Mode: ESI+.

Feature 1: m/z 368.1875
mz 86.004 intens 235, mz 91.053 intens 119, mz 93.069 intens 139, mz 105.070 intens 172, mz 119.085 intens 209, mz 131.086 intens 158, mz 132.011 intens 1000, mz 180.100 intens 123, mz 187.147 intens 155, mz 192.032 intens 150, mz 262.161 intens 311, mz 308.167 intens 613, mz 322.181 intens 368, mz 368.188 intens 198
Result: Mass differences fit CH2O2 to 322.181, C2H4O2 to 308.167. Ion C19H30NO4S+, likely [M+H]+ of C19H29NO4S; structure open. Estimated probability 0.89. tR 296 s.

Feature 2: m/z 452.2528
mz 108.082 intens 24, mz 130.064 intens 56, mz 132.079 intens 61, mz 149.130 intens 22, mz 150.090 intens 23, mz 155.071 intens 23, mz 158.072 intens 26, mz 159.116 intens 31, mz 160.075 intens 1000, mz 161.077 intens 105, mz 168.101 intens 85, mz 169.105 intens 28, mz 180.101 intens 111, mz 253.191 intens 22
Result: Ion formula probably C26H34N3O4+. Estimated probability 0.81. tR 315 s.

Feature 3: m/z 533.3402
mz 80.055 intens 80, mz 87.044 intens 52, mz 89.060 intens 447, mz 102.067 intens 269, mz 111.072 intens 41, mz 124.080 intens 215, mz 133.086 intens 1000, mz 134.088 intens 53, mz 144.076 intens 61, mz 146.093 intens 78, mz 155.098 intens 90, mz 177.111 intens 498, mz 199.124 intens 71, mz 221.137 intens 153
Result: Fragments with one fitting formula: 144.076 C5H10N3O2+, 133.086 C6H13O3+, 89.060 C4H9O2+, 87.044 C4H7O2+. Often a marker: 133.086 (polyethylene glycol unit), 89.060 (polyethylene glycol unit); isomers are possible. tR 235 s.

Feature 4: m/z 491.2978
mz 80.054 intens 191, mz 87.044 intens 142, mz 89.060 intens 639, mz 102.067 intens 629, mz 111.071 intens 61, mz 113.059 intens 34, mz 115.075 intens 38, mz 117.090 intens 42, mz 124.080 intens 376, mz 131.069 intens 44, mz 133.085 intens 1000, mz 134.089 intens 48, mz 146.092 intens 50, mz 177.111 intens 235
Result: Fragments with one fitting formula: 133.085 C6H13O3+, 87.044 C4H7O2+. Often a marker: 133.085 (polyethylene glycol unit); isomers are possible. tR 258 s.

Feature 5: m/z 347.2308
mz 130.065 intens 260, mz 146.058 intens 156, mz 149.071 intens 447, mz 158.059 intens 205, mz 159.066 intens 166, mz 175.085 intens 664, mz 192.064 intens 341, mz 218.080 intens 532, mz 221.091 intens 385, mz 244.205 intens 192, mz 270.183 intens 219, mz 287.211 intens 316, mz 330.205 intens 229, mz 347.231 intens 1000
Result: Ion C20H31N2O3+, likely [M+H]+ of C20H30N2O3; structure open. Estimated probability 0.89. tR 317 s.

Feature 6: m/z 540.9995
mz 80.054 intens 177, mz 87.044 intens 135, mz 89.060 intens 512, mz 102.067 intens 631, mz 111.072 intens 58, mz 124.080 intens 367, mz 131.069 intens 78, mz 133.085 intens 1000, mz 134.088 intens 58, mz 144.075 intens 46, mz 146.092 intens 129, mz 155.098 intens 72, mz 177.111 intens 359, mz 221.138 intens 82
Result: Fragments with one fitting formula: 133.085 C6H13O3+, 89.060 C4H9O2+, 87.044 C4H7O2+. Often a marker: 133.085 (polyethylene glycol unit), 89.060 (polyethylene glycol unit); isomers are possible. tR 264 s.

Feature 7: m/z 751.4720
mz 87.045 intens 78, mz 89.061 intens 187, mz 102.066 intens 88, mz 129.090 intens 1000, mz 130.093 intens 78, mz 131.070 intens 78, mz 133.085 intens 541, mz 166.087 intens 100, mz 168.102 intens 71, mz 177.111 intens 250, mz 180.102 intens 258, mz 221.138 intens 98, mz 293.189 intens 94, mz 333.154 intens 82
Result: Fragments with one fitting formula: 168.102 C9H14NO2+, 133.085 C6H13O3+, 129.090 C7H13O2+, 102.066 C3H8N3O+. Often a marker: 133.085 (polyethylene glycol unit); isomers are possible. tR 307 s.

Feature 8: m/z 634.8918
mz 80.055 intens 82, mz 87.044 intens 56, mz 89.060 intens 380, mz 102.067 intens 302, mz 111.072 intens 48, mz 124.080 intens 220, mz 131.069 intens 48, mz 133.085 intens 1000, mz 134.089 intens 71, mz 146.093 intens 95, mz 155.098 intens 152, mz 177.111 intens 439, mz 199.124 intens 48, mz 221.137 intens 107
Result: Fragments with one fitting formula: 133.085 C6H13O3+, 89.060 C4H9O2+, 87.044 C4H7O2+. Often a marker: 133.085 (polyethylene glycol unit), 89.060 (polyethylene glycol unit); isomers are possible. tR 250 s.

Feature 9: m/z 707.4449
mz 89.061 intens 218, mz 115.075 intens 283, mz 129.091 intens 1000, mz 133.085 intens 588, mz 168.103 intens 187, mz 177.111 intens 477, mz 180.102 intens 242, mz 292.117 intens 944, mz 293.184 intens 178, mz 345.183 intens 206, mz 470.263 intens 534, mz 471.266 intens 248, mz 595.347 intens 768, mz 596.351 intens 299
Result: Fragments with one fitting formula: 129.091 C7H13O2+, 115.075 C6H11O2+. tR 306 s.

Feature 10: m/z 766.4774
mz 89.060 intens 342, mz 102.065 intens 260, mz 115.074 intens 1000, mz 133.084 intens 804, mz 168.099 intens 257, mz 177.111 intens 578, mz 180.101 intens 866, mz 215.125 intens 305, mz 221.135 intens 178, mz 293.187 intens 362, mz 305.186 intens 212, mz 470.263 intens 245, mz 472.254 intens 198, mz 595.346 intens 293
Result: Fragments with one fitting formula: 102.065 C3H8N3O+, 89.060 C4H9O2+. Often a marker: 89.060 (polyethylene glycol unit); isomers are possible. tR 298 s.

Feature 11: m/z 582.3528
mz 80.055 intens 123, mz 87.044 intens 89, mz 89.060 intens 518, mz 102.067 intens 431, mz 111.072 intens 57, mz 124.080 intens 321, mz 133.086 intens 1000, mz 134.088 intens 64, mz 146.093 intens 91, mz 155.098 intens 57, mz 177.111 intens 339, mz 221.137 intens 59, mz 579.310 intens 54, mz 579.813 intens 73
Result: Fragments with one fitting formula: 133.086 C6H13O3+, 87.044 C4H7O2+. Often a marker: 133.086 (polyethylene glycol unit); isomers are possible. tR 243 s.

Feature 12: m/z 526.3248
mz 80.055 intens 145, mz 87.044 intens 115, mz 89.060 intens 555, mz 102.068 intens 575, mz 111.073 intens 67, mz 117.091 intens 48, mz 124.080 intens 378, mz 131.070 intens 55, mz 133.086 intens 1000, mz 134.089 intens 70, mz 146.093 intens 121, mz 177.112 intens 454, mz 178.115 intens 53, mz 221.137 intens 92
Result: Fragments with one fitting formula: 133.086 C6H13O3+, 131.070 C6H11O3+, 87.044 C4H7O2+. Often a marker: 133.086 (polyethylene glycol unit); isomers are possible. tR 262 s.

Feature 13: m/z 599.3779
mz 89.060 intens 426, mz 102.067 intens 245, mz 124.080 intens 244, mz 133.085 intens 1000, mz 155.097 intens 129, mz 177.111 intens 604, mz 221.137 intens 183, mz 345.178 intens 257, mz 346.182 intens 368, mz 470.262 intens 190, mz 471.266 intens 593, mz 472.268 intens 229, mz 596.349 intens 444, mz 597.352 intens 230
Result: Fragments with one fitting formula: 133.085 C6H13O3+, 89.060 C4H9O2+. Often a marker: 133.085 (polyethylene glycol unit), 89.060 (polyethylene glycol unit); isomers are possible. tR 245 s.

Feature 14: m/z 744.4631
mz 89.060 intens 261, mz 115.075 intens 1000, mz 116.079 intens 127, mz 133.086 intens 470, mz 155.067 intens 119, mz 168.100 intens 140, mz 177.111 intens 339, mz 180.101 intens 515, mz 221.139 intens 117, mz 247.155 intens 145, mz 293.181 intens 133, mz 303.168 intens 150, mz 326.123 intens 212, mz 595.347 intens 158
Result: Fragments with one fitting formula: 133.086 C6H13O3+, 89.060 C4H9O2+. Often a marker: 133.086 (polyethylene glycol unit), 89.060 (polyethylene glycol unit); isomers are possible. tR 296 s.

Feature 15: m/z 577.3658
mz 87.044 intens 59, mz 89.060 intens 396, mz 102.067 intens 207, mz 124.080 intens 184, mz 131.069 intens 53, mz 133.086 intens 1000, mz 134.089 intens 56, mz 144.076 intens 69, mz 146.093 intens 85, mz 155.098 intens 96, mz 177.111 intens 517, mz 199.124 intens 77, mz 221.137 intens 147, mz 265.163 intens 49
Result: Fragments with one fitting formula: 144.076 C5H10N3O2+, 133.086 C6H13O3+, 87.044 C4H7O2+. Often a marker: 133.086 (polyethylene glycol unit); isomers are possible. tR 242 s.

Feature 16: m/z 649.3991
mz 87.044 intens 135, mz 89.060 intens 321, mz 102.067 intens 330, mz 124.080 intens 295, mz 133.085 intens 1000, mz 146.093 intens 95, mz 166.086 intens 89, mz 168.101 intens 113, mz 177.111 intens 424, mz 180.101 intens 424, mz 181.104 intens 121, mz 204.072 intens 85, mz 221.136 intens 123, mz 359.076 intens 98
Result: Fragments with one fitting formula: 166.086 C9H12NO2+, 89.060 C4H9O2+, 87.044 C4H7O2+. Often a marker: 89.060 (polyethylene glycol unit); isomers are possible. tR 286 s.

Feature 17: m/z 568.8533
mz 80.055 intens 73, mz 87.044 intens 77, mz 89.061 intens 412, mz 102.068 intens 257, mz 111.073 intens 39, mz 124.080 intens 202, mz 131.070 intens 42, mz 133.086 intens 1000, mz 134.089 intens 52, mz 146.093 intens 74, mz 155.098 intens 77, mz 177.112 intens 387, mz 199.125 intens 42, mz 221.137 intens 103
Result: Fragments with one fitting formula: 133.086 C6H13O3+, 87.044 C4H7O2+. Often a marker: 133.086 (polyethylene glycol unit); isomers are possible. tR 240 s.

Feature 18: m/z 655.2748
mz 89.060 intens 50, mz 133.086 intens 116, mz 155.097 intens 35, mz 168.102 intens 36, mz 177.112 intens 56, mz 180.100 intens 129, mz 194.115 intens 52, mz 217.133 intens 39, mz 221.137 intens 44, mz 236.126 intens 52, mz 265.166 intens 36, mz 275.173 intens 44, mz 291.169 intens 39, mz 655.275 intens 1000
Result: Ion formula probably C34H40N4NaO8+. This ion alone may not settle the call. Estimated probability 0.64. tR 309 s.

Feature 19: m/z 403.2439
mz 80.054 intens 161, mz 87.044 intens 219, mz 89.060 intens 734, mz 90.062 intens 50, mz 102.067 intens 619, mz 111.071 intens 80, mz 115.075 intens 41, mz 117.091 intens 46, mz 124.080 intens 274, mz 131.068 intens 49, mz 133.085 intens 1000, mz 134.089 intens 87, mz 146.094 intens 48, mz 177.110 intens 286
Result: Fragments with one fitting formula: 89.060 C4H9O2+, 87.044 C4H7O2+. Often a marker: 89.060 (polyethylene glycol unit); isomers are possible. tR 246 s.

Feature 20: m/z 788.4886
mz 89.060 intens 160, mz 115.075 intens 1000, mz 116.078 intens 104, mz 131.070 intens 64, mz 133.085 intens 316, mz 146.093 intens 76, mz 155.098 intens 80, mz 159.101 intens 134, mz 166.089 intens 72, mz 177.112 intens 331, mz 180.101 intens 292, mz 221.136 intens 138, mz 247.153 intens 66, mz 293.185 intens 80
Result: Fragments with one fitting formula: 131.070 C6H11O3+, 115.075 C6H11O2+. tR 297 s.

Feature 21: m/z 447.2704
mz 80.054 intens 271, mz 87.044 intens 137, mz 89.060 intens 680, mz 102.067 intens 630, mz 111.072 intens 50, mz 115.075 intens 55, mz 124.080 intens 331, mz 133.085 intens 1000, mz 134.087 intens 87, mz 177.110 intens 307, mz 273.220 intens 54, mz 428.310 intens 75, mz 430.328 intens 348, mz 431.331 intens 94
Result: Fragments with one fitting formula: 89.060 C4H9O2+, 87.044 C4H7O2+. Often a marker: 89.060 (polyethylene glycol unit); isomers are possible. tR 254 s.

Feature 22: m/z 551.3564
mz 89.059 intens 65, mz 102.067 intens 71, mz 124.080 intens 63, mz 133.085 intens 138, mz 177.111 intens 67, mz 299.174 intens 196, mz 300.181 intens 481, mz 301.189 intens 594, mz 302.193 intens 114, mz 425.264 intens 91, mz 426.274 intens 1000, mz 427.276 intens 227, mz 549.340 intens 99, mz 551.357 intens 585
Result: Ion formula probably C32H47N4O4+. Estimated probability 0.50. tR 280 s.

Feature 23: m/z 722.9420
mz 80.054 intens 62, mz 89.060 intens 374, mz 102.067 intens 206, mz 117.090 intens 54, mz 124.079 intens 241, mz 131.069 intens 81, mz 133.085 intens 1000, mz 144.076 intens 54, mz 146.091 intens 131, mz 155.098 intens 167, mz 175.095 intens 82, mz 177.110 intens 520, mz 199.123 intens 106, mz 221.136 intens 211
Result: Fragments with one fitting formula: 146.091 C5H12N3O2+, 144.076 C5H10N3O2+, 89.060 C4H9O2+. Often a marker: 89.060 (polyethylene glycol unit); isomers are possible. tR 258 s.

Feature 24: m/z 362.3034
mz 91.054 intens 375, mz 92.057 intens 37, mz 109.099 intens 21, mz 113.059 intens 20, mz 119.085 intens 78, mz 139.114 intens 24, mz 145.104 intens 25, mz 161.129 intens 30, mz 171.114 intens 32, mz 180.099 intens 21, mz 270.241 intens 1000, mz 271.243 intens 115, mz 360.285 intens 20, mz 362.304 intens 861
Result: Ion formula probably C23H40NO2+. This scan alone may not settle the call. Estimated probability 0.80. tR 315 s.

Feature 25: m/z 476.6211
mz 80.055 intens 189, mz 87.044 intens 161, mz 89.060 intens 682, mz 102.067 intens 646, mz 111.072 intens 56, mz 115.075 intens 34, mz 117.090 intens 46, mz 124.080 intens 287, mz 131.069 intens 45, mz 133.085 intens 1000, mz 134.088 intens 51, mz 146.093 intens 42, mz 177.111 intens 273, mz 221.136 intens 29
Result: Fragments with one fitting formula: 133.085 C6H13O3+, 89.060 C4H9O2+, 87.044 C4H7O2+. Often a marker: 133.085 (polyethylene glycol unit), 89.060 (polyethylene glycol unit); isomers are possible. tR 255 s.

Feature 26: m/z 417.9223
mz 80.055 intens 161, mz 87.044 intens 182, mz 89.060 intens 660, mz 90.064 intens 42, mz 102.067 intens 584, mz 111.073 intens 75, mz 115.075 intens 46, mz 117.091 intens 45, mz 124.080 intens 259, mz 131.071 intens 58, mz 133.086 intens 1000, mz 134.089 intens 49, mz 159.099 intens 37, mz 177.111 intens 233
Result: Fragments with one fitting formula: 133.086 C6H13O3+, 87.044 C4H7O2+. Often a marker: 133.086 (polyethylene glycol unit); isomers are possible. tR 249 s.

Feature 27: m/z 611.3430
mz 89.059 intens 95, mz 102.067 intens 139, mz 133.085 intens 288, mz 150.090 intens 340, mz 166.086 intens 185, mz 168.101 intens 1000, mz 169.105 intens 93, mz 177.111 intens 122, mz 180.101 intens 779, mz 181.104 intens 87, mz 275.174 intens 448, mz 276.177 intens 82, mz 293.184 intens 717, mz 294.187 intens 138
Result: Ion formula probably C33H47N4O7+. Likely class: Tetrapyrroles and derivatives. Estimated probability 0.85. tR 288 s.

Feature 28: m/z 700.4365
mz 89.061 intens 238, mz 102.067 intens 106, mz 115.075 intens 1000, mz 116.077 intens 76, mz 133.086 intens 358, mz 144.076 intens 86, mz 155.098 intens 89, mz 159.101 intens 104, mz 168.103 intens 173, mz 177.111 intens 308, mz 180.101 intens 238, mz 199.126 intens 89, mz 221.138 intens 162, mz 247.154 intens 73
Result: Fragments with one fitting formula: 159.101 C8H15O3+, 144.076 C5H10N3O2+, 133.086 C6H13O3+, 115.075 C6H11O2+. Often a marker: 133.086 (polyethylene glycol unit); isomers are possible. tR 293 s.

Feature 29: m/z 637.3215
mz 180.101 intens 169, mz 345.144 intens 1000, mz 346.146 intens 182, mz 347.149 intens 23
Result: Ion formula probably C34H45N4O8+. Estimated probability 0.64. tR 320 s.

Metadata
Source: Homo sapiens
Instrument: maXis (Bruker Daltonics maXis series)
Study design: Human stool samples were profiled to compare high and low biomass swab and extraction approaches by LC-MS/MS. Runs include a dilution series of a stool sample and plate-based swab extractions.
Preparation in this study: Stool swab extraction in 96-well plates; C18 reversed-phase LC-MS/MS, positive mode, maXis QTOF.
Material: human stool
Dose: dilution factor 2
Dataset: High/Low Biomass Swab/Extraction Study - C18-LC-MS/MS - Positive polarity
Keywords: HighBiomass, LowBiomass
Repository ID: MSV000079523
